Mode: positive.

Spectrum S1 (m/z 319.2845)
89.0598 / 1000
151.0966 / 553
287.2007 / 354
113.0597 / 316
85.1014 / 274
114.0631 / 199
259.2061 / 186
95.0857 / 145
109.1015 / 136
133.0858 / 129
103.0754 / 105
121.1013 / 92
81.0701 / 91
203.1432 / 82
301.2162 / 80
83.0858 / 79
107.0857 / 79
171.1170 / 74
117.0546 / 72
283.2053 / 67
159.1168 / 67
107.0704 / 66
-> C18H39O4+; most likely C18H38O4 as [M+H]+. No structure assigned. Likely class: Organooxygen compounds. This scan alone may not settle the call. Estimated probability 0.91. Retention time: 10.9 min.
Ranked candidates for C18H38O4 [M+H]+: Triethylene Glycol Monododecyl Ether, CCCCCCCCCCCCOCCOCCOCCO, p=0.16; 2-[2-[2-(3-methylundecoxy)ethoxy]ethoxy]ethanol, CCCCCCCCC(C)CCOCCOCCOCCO, p=0.03; other, p=0.81
Peak formulas, by exact mass: 81.0701 = C6H9+; 83.0858 = C6H11+; 85.1014 = C6H13+; 95.0857 = C7H11+; 103.0754 = C5H11O2+; 107.0704 = C4H11O3+; 107.0857 = C8H11+; 109.1015 = C8H13+; 113.0597 = C6H9O2+; 117.0546 = C5H9O3+; 121.1013 = C9H13+ loss of C9H26O4; 151.0966 = C6H15O4+ loss of C12H24

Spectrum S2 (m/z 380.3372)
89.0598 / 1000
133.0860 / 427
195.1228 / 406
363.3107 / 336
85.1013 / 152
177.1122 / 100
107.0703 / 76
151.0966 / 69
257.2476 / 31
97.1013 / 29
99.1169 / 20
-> [M+NH4]+ of C20H42O5; probably 3,6,9,12-Tetraoxatetracosan-1-ol, CCCCCCCCCCCCOCCOCCOCCOCCO or a near isomer. Likely class: Organooxygen compounds. Estimated probability 0.83. Retention time: 10.9 min.
Ranked candidates for C20H42O5 [M+NH4]+: 3,6,9,12-Tetraoxatetracosan-1-ol, CCCCCCCCCCCCOCCOCCOCCOCCO, p=0.83; 2-[2-[2-[2-(3-methylundecoxy)ethoxy]ethoxy]ethoxy]ethanol, CCCCCCCCC(C)CCOCCOCCOCCOCCO, p=0.06; other, p=0.11
Peak formulas, by exact mass: 85.1013 = C6H13+; 107.0703 = C4H11O3+; 151.0966 = C6H15O4+; 195.1228 = C8H19O5+ loss of C12H27N; 363.3107 = C20H43O5+ loss of NH3

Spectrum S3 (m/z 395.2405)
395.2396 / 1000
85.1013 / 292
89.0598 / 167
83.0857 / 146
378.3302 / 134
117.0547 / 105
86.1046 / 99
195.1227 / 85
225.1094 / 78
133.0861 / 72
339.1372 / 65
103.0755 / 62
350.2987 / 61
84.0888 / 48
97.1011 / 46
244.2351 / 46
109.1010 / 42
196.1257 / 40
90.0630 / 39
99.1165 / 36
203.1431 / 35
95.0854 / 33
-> C20H36NaO6+; most likely C20H36O6 as [M+Na]+. No structure assigned. Estimated probability 0.80. Retention time: 10.9 min.
Peak formulas, by exact mass: 83.0857 = C6H11+; 85.1013 = C6H13+; 89.0598 = C4H9O2+; 95.0854 = C7H11+; 97.1011 = C7H13+; 99.1165 = C7H15+; 103.0755 = C5H11O2+; 109.1010 = C8H13+; 117.0547 = C5H9O3+; 133.0861 = C6H13O3+; 195.1227 = C8H19O5+; 203.1431 = C14H19O+ loss of C6H17NaO5; 225.1094 = C10H18NaO4+ loss of C10H18O2; 395.2396 = precursor

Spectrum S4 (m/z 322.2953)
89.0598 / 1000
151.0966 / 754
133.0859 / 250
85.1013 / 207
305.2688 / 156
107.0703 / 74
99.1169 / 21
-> [M+NH4]+ of C17H36O4; a weak lead is 2-[2-(2-undecoxyethoxy)ethoxy]ethanol, CCCCCCCCCCCOCCOCCOCCO or something close to it. Likely class: Organooxygen compounds. Estimated probability 0.69. Retention time: 10.9 min.
Ranked candidates for C17H36O4 [M+NH4]+: 2-[2-(2-undecoxyethoxy)ethoxy]ethanol, CCCCCCCCCCCOCCOCCOCCO, p=0.69; 2-[2-[2-(9-methyldecoxy)ethoxy]ethoxy]ethanol, CC(C)CCCCCCCCOCCOCCOCCO, p=0.07; other, p=0.24
Peak formulas, by exact mass: 85.1013 = C6H13+; 107.0703 = C4H11O3+; 151.0966 = C6H15O4+ loss of C11H25N; 305.2688 = C17H37O4+ loss of NH3

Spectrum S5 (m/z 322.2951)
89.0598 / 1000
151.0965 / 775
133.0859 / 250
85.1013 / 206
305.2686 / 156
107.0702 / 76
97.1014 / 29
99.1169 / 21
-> [M+NH4]+ of C17H36O4; a weak lead is 2-[2-(2-undecoxyethoxy)ethoxy]ethanol, CCCCCCCCCCCOCCOCCOCCO or something close to it. Likely class: Organooxygen compounds. Estimated probability 0.69. Retention time: 11.0 min.
Ranked candidates for C17H36O4 [M+NH4]+: 2-[2-(2-undecoxyethoxy)ethoxy]ethanol, CCCCCCCCCCCOCCOCCOCCO, p=0.69; 2-[2-[2-(9-methyldecoxy)ethoxy]ethoxy]ethanol, CC(C)CCCCCCCCOCCOCCOCCO, p=0.07; other, p=0.24
Peak formulas, by exact mass: 85.1013 = C6H13+; 107.0702 = C4H11O3+; 151.0965 = C6H15O4+ loss of C11H25N; 305.2686 = C17H37O4+ loss of NH3

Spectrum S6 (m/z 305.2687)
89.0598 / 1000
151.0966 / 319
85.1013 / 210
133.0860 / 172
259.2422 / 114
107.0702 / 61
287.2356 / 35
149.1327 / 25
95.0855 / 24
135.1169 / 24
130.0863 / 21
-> [M+H]+ of C17H36O4; probably 2-[2-(2-undecoxyethoxy)ethoxy]ethanol, CCCCCCCCCCCOCCOCCOCCO or a near isomer. Likely class: Organooxygen compounds. Estimated probability 0.71. Retention time: 11.1 min.
Ranked candidates for C17H36O4 [M+H]+: 2-[2-(2-undecoxyethoxy)ethoxy]ethanol, CCCCCCCCCCCOCCOCCOCCO, p=0.71; 2-[2-[2-(8-methyldecoxy)ethoxy]ethoxy]ethanol, CCC(C)CCCCCCCOCCOCCOCCO, p=0.03; other, p=0.26
Peak formulas, by exact mass: 85.1013 = C6H13+; 107.0702 = C4H11O3+ loss of C13H26O; 151.0966 = C6H15O4+ loss of C11H22

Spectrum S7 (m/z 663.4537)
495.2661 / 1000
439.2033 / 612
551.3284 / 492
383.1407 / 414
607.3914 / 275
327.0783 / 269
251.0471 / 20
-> Likely Tris(2,4-di-tert-butylphenyl)phosphate, CC(C)(C)c1ccc(OP(=O)(Oc2ccc(C(C)(C)C)cc2C(C)(C)C)Oc2ccc(C(C)(C)C)cc2C(C)(C)C)c(C(C)(C)C)c1 (C42H63O4P, [M+H]+). Likely class: Organic phosphoric acids and derivatives. Estimated probability 0.77. Retention time: 11.1 min.
Ranked candidates for C42H63O4P [M+H]+: Tris(2,4-di-tert-butylphenyl)phosphate, CC(C)(C)c1ccc(OP(=O)(Oc2ccc(C(C)(C)C)cc2C(C)(C)C)Oc2ccc(C(C)(C)C)cc2C(C)(C)C)c(C(C)(C)C)c1, p=0.77; tris(3,5-ditert-butylphenyl) phosphate, CC(C)(C)c1cc(OP(=O)(Oc2cc(C(C)(C)C)cc(C(C)(C)C)c2)Oc2cc(C(C)(C)C)cc(C(C)(C)C)c2)cc(C(C)(C)C)c1, p=0.04; other, p=0.19
Peak formulas, by exact mass: 327.0783 = C18H16O4P+; 383.1407 = C22H24O4P+; 439.2033 = C26H32O4P+; 495.2661 = C30H40O4P+ loss of C12H24; 551.3284 = C34H48O4P+ loss of C8H16; 607.3914 = C38H56O4P+ loss of C4H8

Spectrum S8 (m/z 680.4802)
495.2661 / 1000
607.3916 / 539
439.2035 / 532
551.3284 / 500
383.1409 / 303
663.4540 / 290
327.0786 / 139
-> Likely Tris(2,4-di-tert-butylphenyl)phosphate, CC(C)(C)c1ccc(OP(=O)(Oc2ccc(C(C)(C)C)cc2C(C)(C)C)Oc2ccc(C(C)(C)C)cc2C(C)(C)C)c(C(C)(C)C)c1 (C42H63O4P, [M+NH4]+). Likely class: Organic phosphoric acids and derivatives. Estimated probability 0.84. Retention time: 11.1 min.
Ranked candidates for C42H63O4P [M+NH4]+: Tris(2,4-di-tert-butylphenyl)phosphate, CC(C)(C)c1ccc(OP(=O)(Oc2ccc(C(C)(C)C)cc2C(C)(C)C)Oc2ccc(C(C)(C)C)cc2C(C)(C)C)c(C(C)(C)C)c1, p=0.84; other, p=0.16
Peak formulas, by exact mass: 327.0786 = C18H16O4P+; 383.1409 = C22H24O4P+; 439.2035 = C26H32O4P+; 495.2661 = C30H40O4P+ loss of C12H27N; 551.3284 = C34H48O4P+ loss of C8H19N; 607.3916 = C38H56O4P+ loss of C4H11N; 663.4540 = C42H64O4P+ loss of NH3

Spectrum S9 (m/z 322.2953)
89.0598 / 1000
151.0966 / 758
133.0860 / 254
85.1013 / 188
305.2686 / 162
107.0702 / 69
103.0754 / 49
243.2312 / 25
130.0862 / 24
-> [M+NH4]+ of C17H36O4; a weak lead is 2-[2-(2-undecoxyethoxy)ethoxy]ethanol, CCCCCCCCCCCOCCOCCOCCO or something close to it. Estimated probability 0.69. Retention time: 11.1 min.
Ranked candidates for C17H36O4 [M+NH4]+: 2-[2-(2-undecoxyethoxy)ethoxy]ethanol, CCCCCCCCCCCOCCOCCOCCO, p=0.69; 2-[2-[2-(9-methyldecoxy)ethoxy]ethoxy]ethanol, CC(C)CCCCCCCCOCCOCCOCCO, p=0.07; other, p=0.24
Peak formulas, by exact mass: 85.1013 = C6H13+; 103.0754 = C5H11O2+; 107.0702 = C4H11O3+; 151.0966 = C6H15O4+ loss of C11H25N; 305.2686 = C17H37O4+ loss of NH3

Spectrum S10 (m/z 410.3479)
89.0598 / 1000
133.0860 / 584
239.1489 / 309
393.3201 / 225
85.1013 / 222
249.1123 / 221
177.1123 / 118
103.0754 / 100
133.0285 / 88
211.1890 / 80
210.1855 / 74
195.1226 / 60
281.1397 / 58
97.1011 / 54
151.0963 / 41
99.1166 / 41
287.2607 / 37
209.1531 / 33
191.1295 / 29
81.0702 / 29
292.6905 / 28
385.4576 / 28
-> [M+NH4]+ of C21H44O6; a weak lead is 2-[2-[2-[2-(2-undecoxyethoxy)ethoxy]ethoxy]ethoxy]ethanol, CCCCCCCCCCCOCCOCCOCCOCCOCCO or something close to it. Likely class: Organooxygen compounds. Estimated probability 0.64. Retention time: 11.2 min.
Ranked candidates for C21H44O6 [M+NH4]+: 2-[2-[2-[2-(2-undecoxyethoxy)ethoxy]ethoxy]ethoxy]ethanol, CCCCCCCCCCCOCCOCCOCCOCCOCCO, p=0.64; CC(C)CCCCCCCCOCCOCCOCCOCCOCCO, p=0.05; other, p=0.31
Peak formulas, by exact mass: 85.1013 = C6H13+; 97.1011 = C7H13+; 99.1166 = C7H15+; 103.0754 = C5H11O2+; 151.0963 = C6H15O4+; 195.1226 = C8H19O5+; 210.1855 = C13H24NO+; 239.1489 = C10H23O6+ loss of C11H25N; 393.3201 = C21H45O6+ loss of NH3

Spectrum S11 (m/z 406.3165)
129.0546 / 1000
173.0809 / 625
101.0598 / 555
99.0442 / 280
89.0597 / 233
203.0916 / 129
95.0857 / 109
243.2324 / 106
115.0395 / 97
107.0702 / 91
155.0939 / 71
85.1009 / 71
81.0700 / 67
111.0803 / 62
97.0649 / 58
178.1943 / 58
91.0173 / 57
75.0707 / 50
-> C21H44NO6+; most likely C21H40O6 as [M+NH4]+. No structure assigned. This scan alone may not settle the call. Estimated probability 0.78. Retention time: 11.2 min.
Peak formulas, by exact mass: 81.0700 = C6H9+; 85.1009 = C6H13+; 95.0857 = C7H11+; 97.0649 = C6H9O+; 99.0442 = C5H7O2+; 101.0598 = C5H9O2+; 107.0702 = C4H11O3+; 111.0803 = C7H11O+; 115.0395 = C5H7O3+; 129.0546 = C6H9O3+; 173.0809 = C8H13O4+; 203.0916 = C9H15O5+; 243.2324 = C15H31O2+ loss of C6H13NO4

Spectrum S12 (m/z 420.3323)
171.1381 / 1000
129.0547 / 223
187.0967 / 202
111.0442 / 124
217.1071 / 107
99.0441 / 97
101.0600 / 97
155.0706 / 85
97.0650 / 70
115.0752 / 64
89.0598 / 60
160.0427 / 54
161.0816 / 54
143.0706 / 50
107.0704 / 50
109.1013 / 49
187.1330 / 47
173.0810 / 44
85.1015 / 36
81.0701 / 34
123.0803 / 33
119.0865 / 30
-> C22H46NO6+; most likely C22H42O6 as [M+NH4]+. No structure assigned. This scan alone may not settle the call. Estimated probability 0.76. Retention time: 11.2 min.
Ranked candidates for C22H42O6 [M+NH4]+: CCCCCCCCOC(=O)CCCCC(=O)OCCOCCOCCCC (in silico), p=0.09; CCCCOCCOCCOC(=O)CCCCC(=O)OCC(CC)CCCC, p=0.03; other, p=0.88
Peak formulas, by exact mass: 97.0650 = C6H9O+; 99.0441 = C5H7O2+; 101.0600 = C5H9O2+; 107.0704 = C4H11O3+; 109.1013 = C8H13+; 111.0442 = C6H7O2+; 115.0752 = C6H11O2+; 129.0547 = C6H9O3+; 143.0706 = C7H11O3+; 155.0706 = C8H11O3+; 161.0816 = C7H13O4+; 171.1381 = C10H19O2+; 173.0810 = C8H13O4+; 187.0967 = C9H15O4+; 187.1330 = C10H19O3+; 217.1071 = C10H17O5+

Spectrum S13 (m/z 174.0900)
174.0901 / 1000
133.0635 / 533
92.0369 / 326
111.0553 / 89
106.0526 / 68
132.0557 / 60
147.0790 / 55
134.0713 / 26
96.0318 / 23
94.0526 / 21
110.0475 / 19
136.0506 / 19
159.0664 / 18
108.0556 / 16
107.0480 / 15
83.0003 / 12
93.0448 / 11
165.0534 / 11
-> Mass differences fit HCN to 147.0790. By mass alone: 132.0557 C7H6N3+. Retention time: 11.2 min.

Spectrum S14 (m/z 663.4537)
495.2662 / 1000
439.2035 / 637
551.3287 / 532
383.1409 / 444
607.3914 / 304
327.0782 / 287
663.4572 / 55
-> Likely Tris(2,4-di-tert-butylphenyl)phosphate, CC(C)(C)c1ccc(OP(=O)(Oc2ccc(C(C)(C)C)cc2C(C)(C)C)Oc2ccc(C(C)(C)C)cc2C(C)(C)C)c(C(C)(C)C)c1 (C42H63O4P, [M+H]+). Likely class: Organic phosphoric acids and derivatives. Estimated probability 0.77. Retention time: 11.2 min.
Ranked candidates for C42H63O4P [M+H]+: Tris(2,4-di-tert-butylphenyl)phosphate, CC(C)(C)c1ccc(OP(=O)(Oc2ccc(C(C)(C)C)cc2C(C)(C)C)Oc2ccc(C(C)(C)C)cc2C(C)(C)C)c(C(C)(C)C)c1, p=0.77; tris(3,5-ditert-butylphenyl) phosphate, CC(C)(C)c1cc(OP(=O)(Oc2cc(C(C)(C)C)cc(C(C)(C)C)c2)Oc2cc(C(C)(C)C)cc(C(C)(C)C)c2)cc(C(C)(C)C)c1, p=0.04; other, p=0.19
Peak formulas, by exact mass: 327.0782 = C18H16O4P+; 383.1409 = C22H24O4P+; 439.2035 = C26H32O4P+; 495.2662 = C30H40O4P+ loss of C12H24; 551.3287 = C34H48O4P+ loss of C8H16; 607.3914 = C38H56O4P+ loss of C4H8; 663.4572 = precursor

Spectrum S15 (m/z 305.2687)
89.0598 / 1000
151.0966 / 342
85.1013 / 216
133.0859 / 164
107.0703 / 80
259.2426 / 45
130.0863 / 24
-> [M+H]+ of C17H36O4; probably 2-[2-(2-undecoxyethoxy)ethoxy]ethanol, CCCCCCCCCCCOCCOCCOCCO or a near isomer. Estimated probability 0.71. Retention time: 11.2 min.
Ranked candidates for C17H36O4 [M+H]+: 2-[2-(2-undecoxyethoxy)ethoxy]ethanol, CCCCCCCCCCCOCCOCCOCCO, p=0.71; 2-[2-[2-(8-methyldecoxy)ethoxy]ethoxy]ethanol, CCC(C)CCCCCCCOCCOCCOCCO, p=0.03; other, p=0.26
Peak formulas, by exact mass: 85.1013 = C6H13+; 107.0703 = C4H11O3+ loss of C13H26O; 151.0966 = C6H15O4+ loss of C11H22

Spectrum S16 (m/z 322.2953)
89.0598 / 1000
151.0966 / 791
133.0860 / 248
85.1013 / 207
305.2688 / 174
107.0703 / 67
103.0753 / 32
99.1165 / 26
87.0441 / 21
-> [M+NH4]+ of C17H36O4; a weak lead is 2-[2-(2-undecoxyethoxy)ethoxy]ethanol, CCCCCCCCCCCOCCOCCOCCO or something close to it. Likely class: Organooxygen compounds. Estimated probability 0.69. Retention time: 11.2 min.
Ranked candidates for C17H36O4 [M+NH4]+: 2-[2-(2-undecoxyethoxy)ethoxy]ethanol, CCCCCCCCCCCOCCOCCOCCO, p=0.69; 2-[2-[2-(9-methyldecoxy)ethoxy]ethoxy]ethanol, CC(C)CCCCCCCCOCCOCCOCCO, p=0.07; other, p=0.24
Peak formulas, by exact mass: 85.1013 = C6H13+; 107.0703 = C4H11O3+; 151.0966 = C6H15O4+ loss of C11H25N; 305.2688 = C17H37O4+ loss of NH3

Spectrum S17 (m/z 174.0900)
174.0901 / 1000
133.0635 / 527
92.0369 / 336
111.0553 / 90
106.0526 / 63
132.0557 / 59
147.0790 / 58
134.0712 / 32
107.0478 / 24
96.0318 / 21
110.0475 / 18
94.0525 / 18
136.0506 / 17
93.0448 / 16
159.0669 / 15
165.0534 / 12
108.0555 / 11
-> Mass differences fit HCN to 147.0790. By mass alone: 134.0712 C7H8N3+, 132.0557 C7H6N3+. Retention time: 11.3 min.

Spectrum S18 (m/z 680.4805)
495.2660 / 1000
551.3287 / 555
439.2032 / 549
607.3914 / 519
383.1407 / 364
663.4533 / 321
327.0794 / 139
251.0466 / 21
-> Likely Tris(2,4-di-tert-butylphenyl)phosphate, CC(C)(C)c1ccc(OP(=O)(Oc2ccc(C(C)(C)C)cc2C(C)(C)C)Oc2ccc(C(C)(C)C)cc2C(C)(C)C)c(C(C)(C)C)c1 (C42H63O4P, [M+NH4]+). Estimated probability 0.84. Retention time: 11.3 min.
Ranked candidates for C42H63O4P [M+NH4]+: Tris(2,4-di-tert-butylphenyl)phosphate, CC(C)(C)c1ccc(OP(=O)(Oc2ccc(C(C)(C)C)cc2C(C)(C)C)Oc2ccc(C(C)(C)C)cc2C(C)(C)C)c(C(C)(C)C)c1, p=0.84; other, p=0.16
Peak formulas, by exact mass: 383.1407 = C22H24O4P+; 439.2032 = C26H32O4P+; 495.2660 = C30H40O4P+ loss of C12H27N; 551.3287 = C34H48O4P+ loss of C8H19N; 607.3914 = C38H56O4P+ loss of C4H11N; 663.4533 = C42H64O4P+ loss of NH3

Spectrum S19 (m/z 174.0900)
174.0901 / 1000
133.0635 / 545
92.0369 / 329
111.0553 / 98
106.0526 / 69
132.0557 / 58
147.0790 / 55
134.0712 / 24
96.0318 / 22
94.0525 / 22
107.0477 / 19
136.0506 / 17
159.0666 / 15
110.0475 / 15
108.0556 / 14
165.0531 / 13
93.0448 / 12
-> Mass differences fit HCN to 147.0790. By mass alone: 132.0557 C7H6N3+. Retention time: 11.4 min.

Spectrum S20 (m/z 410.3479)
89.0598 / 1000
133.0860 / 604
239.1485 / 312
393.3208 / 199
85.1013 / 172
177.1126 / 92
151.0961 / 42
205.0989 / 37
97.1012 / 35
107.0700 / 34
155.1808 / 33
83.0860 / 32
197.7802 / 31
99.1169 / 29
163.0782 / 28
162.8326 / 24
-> [M+NH4]+ of C21H44O6; a weak lead is 2-[2-[2-[2-(2-undecoxyethoxy)ethoxy]ethoxy]ethoxy]ethanol, CCCCCCCCCCCOCCOCCOCCOCCOCCO or something close to it. Likely class: Organooxygen compounds. Estimated probability 0.66. Retention time: 11.4 min.
Ranked candidates for C21H44O6 [M+NH4]+: 2-[2-[2-[2-(2-undecoxyethoxy)ethoxy]ethoxy]ethoxy]ethanol, CCCCCCCCCCCOCCOCCOCCOCCOCCO, p=0.66; CC(C)CCCCCCCCOCCOCCOCCOCCOCCO, p=0.05; other, p=0.29
Peak formulas, by exact mass: 85.1013 = C6H13+; 151.0961 = C6H15O4+; 239.1485 = C10H23O6+ loss of C11H25N; 393.3208 = C21H45O6+ loss of NH3

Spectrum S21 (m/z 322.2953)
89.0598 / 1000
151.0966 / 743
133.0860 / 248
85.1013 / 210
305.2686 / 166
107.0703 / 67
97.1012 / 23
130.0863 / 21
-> [M+NH4]+ of C17H36O4; a weak lead is 2-[2-(2-undecoxyethoxy)ethoxy]ethanol, CCCCCCCCCCCOCCOCCOCCO or something close to it. Likely class: Organooxygen compounds. Estimated probability 0.69. Retention time: 11.4 min.
Ranked candidates for C17H36O4 [M+NH4]+: 2-[2-(2-undecoxyethoxy)ethoxy]ethanol, CCCCCCCCCCCOCCOCCOCCO, p=0.69; 2-[2-[2-(9-methyldecoxy)ethoxy]ethoxy]ethanol, CC(C)CCCCCCCCOCCOCCOCCO, p=0.07; other, p=0.24
Peak formulas, by exact mass: 85.1013 = C6H13+; 107.0703 = C4H11O3+; 151.0966 = C6H15O4+ loss of C11H25N; 305.2686 = C17H37O4+ loss of NH3

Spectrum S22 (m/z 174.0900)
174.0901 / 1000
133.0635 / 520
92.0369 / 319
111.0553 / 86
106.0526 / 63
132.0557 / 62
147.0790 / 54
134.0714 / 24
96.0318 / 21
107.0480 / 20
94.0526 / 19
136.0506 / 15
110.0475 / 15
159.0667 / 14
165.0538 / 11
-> Mass differences fit HCN to 147.0790. By mass alone: 132.0557 C7H6N3+. Retention time: 11.5 min.

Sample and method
Source given for the study: environmental samples
Acquired on: Q Exactive
Run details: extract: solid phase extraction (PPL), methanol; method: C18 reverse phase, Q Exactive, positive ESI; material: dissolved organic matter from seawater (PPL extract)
Data set: Lab ETNP 2017 and 2018
